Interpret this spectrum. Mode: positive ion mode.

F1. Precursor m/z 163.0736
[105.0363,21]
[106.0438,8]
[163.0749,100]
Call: The ion is C10H11O2+. A better scan would help confirm this. It comes off at 223 s.

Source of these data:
Source given for the study: environmental samples
MS platform: maXis
Study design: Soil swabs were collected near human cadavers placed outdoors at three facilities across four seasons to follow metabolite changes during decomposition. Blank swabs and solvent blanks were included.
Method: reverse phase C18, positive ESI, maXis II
Material: soil swab near human cadaver
Treatment: cadaver decomposition
Setting: temperate forest facility
Study: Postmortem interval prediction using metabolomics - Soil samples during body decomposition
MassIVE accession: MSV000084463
